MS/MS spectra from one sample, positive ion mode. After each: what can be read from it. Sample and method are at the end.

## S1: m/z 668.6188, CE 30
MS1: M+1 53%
strong (>30%): 283.2632 [C18H35O2+] 311.2941 [C20H39O2+] 668.6198 [C41H82NO5+ (precursor)]
medium (5-30%): 156.0560 91.8849 191.9070 169.8711
Result: Ion formula C41H82NO5+; adduct and structure open. A better scan would help confirm this. tR 751 s.

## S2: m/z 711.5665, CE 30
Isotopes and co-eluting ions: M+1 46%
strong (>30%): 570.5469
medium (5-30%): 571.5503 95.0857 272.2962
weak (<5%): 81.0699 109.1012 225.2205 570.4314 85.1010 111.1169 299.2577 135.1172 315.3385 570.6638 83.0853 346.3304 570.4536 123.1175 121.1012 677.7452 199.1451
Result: Losses from the precursor: C2H8NO4P to 570.5469. By mass alone: 95.0857 C7H11+. No formula scored well. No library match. tR 751 s.

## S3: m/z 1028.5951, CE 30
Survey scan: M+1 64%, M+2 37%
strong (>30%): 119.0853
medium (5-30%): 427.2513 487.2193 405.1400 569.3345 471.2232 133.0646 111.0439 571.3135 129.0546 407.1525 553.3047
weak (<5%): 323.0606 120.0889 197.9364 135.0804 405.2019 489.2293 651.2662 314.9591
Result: By mass alone: 129.0546 C6H9O3+, 119.0853 C9H11+, 111.0439 C6H7O2+. No formula scored well. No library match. tR 751 s.

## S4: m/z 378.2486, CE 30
strong (>30%): 59.0603 88.1121 [C5H14N+] 99.0441 [C5H7O2+] 57.0337 [C3H5O+] 124.0039
Result: Ion formula C18H36NO7+; adduct and structure open. A better scan would help confirm this. The spectrum may be mixed. tR 751 s.

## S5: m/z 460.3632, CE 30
strong (>30%): 88.1120 159.0647 [C7H11O4+] 119.0851 [C9H11+] 102.1272 59.0467 92.8608 383.3079 242.2946 55.8999 371.8447
Result: Best ion formula, uncertain: C25H50NO6+. The spectrum may be mixed. tR 752 s.

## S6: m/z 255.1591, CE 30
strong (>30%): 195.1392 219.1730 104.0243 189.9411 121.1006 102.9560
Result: Best ion formula, uncertain: C14H23O4+. A better scan would help confirm this. The spectrum may be mixed. tR 752 s.

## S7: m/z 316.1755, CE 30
strong (>30%): 111.0438 [C6H7O2+] 106.1383 85.0521
Result: Best ion formula, uncertain: C15H26NO6+. A better scan would help confirm this. The spectrum may be mixed. tR 752 s.

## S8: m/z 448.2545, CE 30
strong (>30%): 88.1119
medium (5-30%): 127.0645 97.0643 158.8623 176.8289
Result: By mass alone: 97.0643 C6H9O+, 88.1119 C5H14N+. No formula scored well. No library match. The spectrum may be mixed. tR 752 s.

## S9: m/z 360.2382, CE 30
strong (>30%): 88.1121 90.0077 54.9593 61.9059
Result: Ion formula C18H34NO6+; adduct and structure open. This ion alone may not settle the call. Some main peaks are unassigned, so the spectrum may be mixed. The spectrum may be mixed. tR 753 s.

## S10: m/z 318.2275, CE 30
strong (>30%): 97.0646 [C6H9O+] 99.0439 [C5H7O2+] 157.0852 [C8H13O3+] 115.0753 [C6H11O2+] 101.0596 [C5H9O2+] 123.0809 [C8H11O+]
Result: Best ion formula, uncertain: C16H32NO5+. The spectrum may be mixed. tR 753 s.

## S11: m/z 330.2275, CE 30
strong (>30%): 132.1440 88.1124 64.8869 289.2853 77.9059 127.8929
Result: Best ion formula, uncertain: C17H32NO5+. Some main peaks are unassigned, so the spectrum may be mixed. The spectrum may be mixed. tR 753 s.

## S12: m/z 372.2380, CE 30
strong (>30%): 88.1120 [C5H14N+] 235.7814
medium (5-30%): 151.1311 107.9838
Result: Best ion formula, uncertain: C19H34NO6+. A better scan would help confirm this. The spectrum may be mixed. tR 753 s.

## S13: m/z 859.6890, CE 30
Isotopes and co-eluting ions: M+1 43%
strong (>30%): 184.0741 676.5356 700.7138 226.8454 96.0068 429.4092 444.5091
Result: Best ion formula, uncertain: C48H96N2O8P+. tR 753 s.

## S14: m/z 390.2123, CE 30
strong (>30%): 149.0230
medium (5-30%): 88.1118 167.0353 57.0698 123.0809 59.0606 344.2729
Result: By mass alone: 88.1118 C5H14N+, 59.0606 C2H7N2+, 57.0698 C4H9+. No formula scored well. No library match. The spectrum may be mixed. tR 753 s.

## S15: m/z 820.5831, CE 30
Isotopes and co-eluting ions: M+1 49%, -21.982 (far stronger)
strong (>30%): 637.5172 146.9819 184.0735 [C5H15NO4P+] 615.5394 761.5086 [C44H74O8P+ (loss of C3H9N)] 86.0963 [C5H12N+]
medium (5-30%): 727.4732 524.5986
Result: Best ion formula, uncertain: C47H83NO8P+. tR 753 s.

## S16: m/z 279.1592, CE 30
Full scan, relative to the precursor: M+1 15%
strong (>30%): 149.0232 [C8H5O3+]
medium (5-30%): 57.0698 [C4H9+]
weak (<5%): 198.1974 99.9437
Result: Likely formula C16H22O4 ([M+H]+, ion C16H23O4+). Class: Benzene and substituted derivatives. tR 754 s.
Possible structures for C16H22O4 [M+H]+ (probability): 26% Dibutyl phthalate, CCCCOC(=O)c1ccccc1C(=O)OCCCC; 15% Diisobutyl phthalate, CC(C)COC(=O)c1ccccc1C(=O)OCC(C)C; 3% Octyl hydrogen phthalate, CCCCCCCCOC(=O)c1ccccc1C(=O)O; 56% none of these

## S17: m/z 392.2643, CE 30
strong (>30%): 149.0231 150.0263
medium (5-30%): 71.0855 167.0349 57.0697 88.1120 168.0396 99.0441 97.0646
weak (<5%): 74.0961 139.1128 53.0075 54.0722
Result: By mass alone: 99.0441 C5H7O2+, 97.0646 C6H9O+, 88.1120 C5H14N+, 71.0855 C5H11+, 57.0697 C4H9+. No formula scored well. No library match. The spectrum may be mixed. tR 754 s.

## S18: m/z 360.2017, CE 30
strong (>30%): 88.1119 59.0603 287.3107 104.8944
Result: Best ion formula, uncertain: C17H30NO7+. This ion alone may not settle the call. Some main peaks are unassigned, so the spectrum may be mixed. The spectrum may be mixed. tR 754 s.

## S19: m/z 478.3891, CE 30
strong (>30%): 88.1120 [C5H14N+]
medium (5-30%): 59.0604 422.6639 112.0697 360.3767 463.8264
Result: Best ion formula, uncertain: C29H52NO4+. The spectrum may be mixed. tR 755 s.

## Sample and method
Source: Caenorhabditis elegans
Mass spectrometer: Thermo Orbitrap ID-X Tribrid
Study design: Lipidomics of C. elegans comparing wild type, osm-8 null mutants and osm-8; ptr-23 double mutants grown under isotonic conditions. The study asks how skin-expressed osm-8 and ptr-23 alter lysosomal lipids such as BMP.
Sample: method: positive mode lipidomics, C18; material: whole worms (day 1 adults); time: day 1 adult; medium: NGM plates with OP50, 51 mM NaCl; genotype: osm-8(dr170) mutant
Project: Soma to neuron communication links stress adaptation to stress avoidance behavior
